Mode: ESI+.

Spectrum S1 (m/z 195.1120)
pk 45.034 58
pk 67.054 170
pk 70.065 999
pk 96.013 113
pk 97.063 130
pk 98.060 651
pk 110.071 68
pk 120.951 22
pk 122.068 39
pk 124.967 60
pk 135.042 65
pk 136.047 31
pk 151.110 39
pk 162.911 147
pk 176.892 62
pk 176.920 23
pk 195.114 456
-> Composition C10H15N2O2+; not identified further. This scan alone may not settle the call. (p = 0.94). tR 8.2 min.
Fragment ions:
195.114: precursor
98.060: C5H8NO+ (loss of C5H7NO)
70.065: C4H8N+
67.054: C5H7+
45.034: C2H5O+

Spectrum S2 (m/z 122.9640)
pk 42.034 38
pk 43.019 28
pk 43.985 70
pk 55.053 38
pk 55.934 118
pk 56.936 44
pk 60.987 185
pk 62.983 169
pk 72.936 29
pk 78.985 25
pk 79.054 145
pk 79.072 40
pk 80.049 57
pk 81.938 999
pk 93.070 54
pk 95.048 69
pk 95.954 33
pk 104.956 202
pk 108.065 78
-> Reads as inorganic or metal-containing ion. (p = 0.80). tR 7.8 min.

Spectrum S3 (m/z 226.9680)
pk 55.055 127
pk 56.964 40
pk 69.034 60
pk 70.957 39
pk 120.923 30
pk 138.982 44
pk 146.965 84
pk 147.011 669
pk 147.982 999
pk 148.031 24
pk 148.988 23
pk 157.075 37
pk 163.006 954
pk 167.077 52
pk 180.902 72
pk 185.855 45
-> Neutral losses: SO3 to 147.011. Formula candidates: C5H7O6S2+ (score 0.55, explains 56%). The first would be C5H6O6S2 as [M+H]+. Assuming C5H7O6S2+: main product ions: 163.006 C5H7O4S+, 147.011 C5H7O3S+, 69.034 C4H5O+, 55.055 C4H7+. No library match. tR 9.5 min.

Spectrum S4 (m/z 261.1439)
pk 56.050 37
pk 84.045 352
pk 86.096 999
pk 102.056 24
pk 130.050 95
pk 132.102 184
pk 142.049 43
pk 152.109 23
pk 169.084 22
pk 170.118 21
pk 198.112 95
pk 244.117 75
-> [M+H]+ of C11H20N2O5; a weak lead is 2-[[(4S)-4-amino-4-carboxybutanoyl]amino]hexanoic acid, CCCCC(NC(=O)CCC(N)C(=O)O)C(=O)O or something close to it. (p = 0.51). tR 8.5 min.
Fragment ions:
244.117: C11H18NO5+ (loss of NH3)
198.112: C10H16NO3+ (loss of CH5NO2)
142.049: C6H8NO3+
132.102: C6H14NO2+
130.050: C5H8NO3+
86.096: C5H12N+
84.045: C4H6NO+
Chance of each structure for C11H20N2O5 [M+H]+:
gamma-Glutamylleucine, CC(C)CC(NC(=O)CCC(N)C(=O)O)C(=O)O (0.30)
gamma-Glu-Ile, CCC(C)C(NC(=O)CCC(N)C(=O)O)C(=O)O (0.15)
2-[[(4S)-4-amino-4-carboxybutanoyl]amino]hexanoic acid, CCCCC(NC(=O)CCC(N)C(=O)O)C(=O)O (0.08)
not listed (0.47)

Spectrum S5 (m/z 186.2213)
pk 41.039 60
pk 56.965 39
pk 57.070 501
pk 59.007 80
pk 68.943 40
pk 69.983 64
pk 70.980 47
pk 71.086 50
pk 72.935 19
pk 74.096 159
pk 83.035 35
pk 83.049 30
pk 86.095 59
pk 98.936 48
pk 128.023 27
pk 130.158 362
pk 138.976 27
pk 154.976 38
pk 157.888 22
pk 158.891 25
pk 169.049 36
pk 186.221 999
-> Best ion formula, uncertain: C12H28N+. The call may need more than this one scan. (p = 0.84). tR 7.6 min.
Fragment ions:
186.221: precursor
130.158: C8H20N+ (loss of C4H8)
74.096: C4H12N+
71.086: C5H11+
57.070: C4H9+
41.039: C3H5+

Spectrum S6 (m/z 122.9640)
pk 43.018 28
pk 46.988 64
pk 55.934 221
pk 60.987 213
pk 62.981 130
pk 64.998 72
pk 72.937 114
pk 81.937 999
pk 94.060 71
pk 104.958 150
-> Reads as inorganic or metal-containing ion. (p = 0.80). tR 10.2 min.

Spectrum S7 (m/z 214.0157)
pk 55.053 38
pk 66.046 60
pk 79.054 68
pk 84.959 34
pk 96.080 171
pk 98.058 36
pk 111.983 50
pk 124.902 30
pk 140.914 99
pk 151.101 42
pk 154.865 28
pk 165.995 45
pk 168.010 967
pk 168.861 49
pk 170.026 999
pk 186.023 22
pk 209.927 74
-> Neutral losses: CO2 to 170.026, CH2O2 to 168.010. Low-mass fragments fit 79.054 C6H7+. No formula scored well. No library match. tR 8.2 min.

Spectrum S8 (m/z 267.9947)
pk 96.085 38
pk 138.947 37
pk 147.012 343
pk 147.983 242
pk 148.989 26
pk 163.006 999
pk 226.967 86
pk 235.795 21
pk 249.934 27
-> Formula candidates: C7H10NO6S2+ (score 0.18, explains 68%). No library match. tR 9.5 min.

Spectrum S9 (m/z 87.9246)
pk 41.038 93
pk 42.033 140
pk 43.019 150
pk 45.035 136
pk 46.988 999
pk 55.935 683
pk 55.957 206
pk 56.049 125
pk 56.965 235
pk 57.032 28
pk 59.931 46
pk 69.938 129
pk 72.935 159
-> Reads as inorganic or metal-containing ion. (p = 0.80). tR 8.9 min.

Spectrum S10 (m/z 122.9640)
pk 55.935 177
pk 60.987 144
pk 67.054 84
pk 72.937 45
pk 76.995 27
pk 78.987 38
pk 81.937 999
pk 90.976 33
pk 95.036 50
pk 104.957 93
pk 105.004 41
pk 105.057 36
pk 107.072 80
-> Reads as inorganic or metal-containing ion. (p = 0.80). tR 9.4 min.

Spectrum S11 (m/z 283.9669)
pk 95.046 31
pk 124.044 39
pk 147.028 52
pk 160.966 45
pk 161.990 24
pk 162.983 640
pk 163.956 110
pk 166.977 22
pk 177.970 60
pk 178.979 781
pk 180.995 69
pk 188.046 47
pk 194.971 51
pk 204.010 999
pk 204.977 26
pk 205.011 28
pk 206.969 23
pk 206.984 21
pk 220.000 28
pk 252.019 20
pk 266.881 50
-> Likely iron adduct ion: FeC9H10NO4S+. (p = 0.55). tR 9.6 min.

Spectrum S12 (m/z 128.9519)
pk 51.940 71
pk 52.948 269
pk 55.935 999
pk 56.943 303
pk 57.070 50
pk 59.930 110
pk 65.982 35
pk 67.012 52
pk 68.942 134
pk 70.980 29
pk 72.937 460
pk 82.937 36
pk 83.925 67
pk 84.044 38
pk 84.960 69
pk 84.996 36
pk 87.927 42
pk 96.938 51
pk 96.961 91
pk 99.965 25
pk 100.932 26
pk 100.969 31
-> Reads as inorganic or metal-containing ion. (p = 0.80). tR 7.8 min.

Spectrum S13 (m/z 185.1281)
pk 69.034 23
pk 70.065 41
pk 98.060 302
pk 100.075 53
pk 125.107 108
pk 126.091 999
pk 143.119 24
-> [M+H]+ of C9H16N2O2; a weak lead is N-[3-(2-oxopyrrolidin-1-yl)propyl]acetamide, CC(=O)NCCCN1CCCC1=O or something close to it. (p = 0.52). tR 7.8 min.
Fragment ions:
126.091: C7H12NO+ (loss of C2H5NO)
125.107: C7H13N2+ (loss of C2H4O2)
100.075: C5H10NO+ (loss of C4H7NO)
98.060: C5H8NO+ (loss of C4H9NO)
70.065: C4H8N+
Chance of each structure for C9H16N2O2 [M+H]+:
N-[3-(2-oxopyrrolidin-1-yl)propyl]acetamide, CC(=O)NCCCN1CCCC1=O (0.46)
not listed (0.54)

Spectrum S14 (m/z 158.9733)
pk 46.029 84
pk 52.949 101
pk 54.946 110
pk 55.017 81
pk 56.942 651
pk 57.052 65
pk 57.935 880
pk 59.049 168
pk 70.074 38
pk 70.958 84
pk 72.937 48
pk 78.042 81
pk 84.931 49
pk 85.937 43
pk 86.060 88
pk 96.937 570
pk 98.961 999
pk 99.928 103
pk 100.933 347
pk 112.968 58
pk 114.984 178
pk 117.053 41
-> Reads as inorganic or metal-containing ion. (p = 0.80). tR 7.7 min.

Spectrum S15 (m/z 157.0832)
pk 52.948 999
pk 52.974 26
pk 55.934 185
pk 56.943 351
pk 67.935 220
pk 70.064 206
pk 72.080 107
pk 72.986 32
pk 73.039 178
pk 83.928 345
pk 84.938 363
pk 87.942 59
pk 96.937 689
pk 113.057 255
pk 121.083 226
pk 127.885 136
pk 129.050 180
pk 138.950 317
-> No formula scored well. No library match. tR 8.6 min.

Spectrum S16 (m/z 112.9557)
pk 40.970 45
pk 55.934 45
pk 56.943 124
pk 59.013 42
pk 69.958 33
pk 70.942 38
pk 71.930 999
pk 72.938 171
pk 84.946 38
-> Reads as inorganic or metal-containing ion. (p = 0.80). tR 8.9 min.

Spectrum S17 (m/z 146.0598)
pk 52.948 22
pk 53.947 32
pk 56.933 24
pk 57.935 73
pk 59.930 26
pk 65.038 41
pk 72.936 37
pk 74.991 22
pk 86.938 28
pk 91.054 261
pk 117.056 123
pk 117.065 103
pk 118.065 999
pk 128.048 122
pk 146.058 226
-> Composition C9H8NO+; not identified further. This scan alone may not settle the call. (p = 0.98). tR 8.3 min.
Fragment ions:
118.065: C8H8N+ (loss of CO)
117.056: C8H7N+•
91.054: C7H7+ (loss of C2HNO)
65.038: C5H5+ (loss of C4H3NO)

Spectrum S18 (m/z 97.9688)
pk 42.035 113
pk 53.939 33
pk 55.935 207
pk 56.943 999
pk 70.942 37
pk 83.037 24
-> Reads as inorganic or metal-containing ion. (p = 0.80). tR 9.6 min.

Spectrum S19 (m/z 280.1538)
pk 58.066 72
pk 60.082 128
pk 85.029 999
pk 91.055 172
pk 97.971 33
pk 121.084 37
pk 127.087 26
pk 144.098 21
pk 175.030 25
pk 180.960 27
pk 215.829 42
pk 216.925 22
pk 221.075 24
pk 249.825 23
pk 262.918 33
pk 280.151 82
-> Formula candidates: C15H22NO4+ (score 0.56, explains 41%). Assuming C15H22NO4+: fragment formulas: 91.055 C7H7+, 85.029 C4H5O2+, 58.066 C3H8N+. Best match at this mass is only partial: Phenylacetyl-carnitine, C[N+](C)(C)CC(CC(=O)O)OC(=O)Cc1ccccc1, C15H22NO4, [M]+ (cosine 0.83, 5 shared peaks). tR 10.3 min.

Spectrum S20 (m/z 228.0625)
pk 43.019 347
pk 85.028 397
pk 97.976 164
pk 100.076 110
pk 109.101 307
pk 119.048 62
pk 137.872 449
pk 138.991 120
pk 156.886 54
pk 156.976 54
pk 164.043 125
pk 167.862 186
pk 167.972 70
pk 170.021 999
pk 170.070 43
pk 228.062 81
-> Low-mass fragments fit 100.076 C5H10NO+, 85.028 C4H5O2+, 43.019 C2H3O+. No formula scored well. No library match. tR 9.3 min.

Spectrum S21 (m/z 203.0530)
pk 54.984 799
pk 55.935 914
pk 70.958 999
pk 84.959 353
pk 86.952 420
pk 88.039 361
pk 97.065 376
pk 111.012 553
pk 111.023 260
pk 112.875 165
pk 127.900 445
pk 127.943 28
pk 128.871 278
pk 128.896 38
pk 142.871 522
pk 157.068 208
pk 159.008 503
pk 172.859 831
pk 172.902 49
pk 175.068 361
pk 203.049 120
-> No formula scored well. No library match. tR 8.6 min.

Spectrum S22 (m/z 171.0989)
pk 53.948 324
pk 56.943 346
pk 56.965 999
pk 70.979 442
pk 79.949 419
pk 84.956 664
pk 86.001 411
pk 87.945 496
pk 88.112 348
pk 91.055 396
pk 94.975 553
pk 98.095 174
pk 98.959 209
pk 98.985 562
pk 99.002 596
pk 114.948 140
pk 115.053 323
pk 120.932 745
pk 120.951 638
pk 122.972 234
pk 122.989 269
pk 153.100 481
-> No formula scored well. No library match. tR 9.7 min.

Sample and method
Species: Homo sapiens
Acquired on: 6545 Q-TOF LC/MS
Dataset: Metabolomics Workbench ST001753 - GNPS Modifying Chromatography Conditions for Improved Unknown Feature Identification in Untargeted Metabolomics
Tags: GNPS
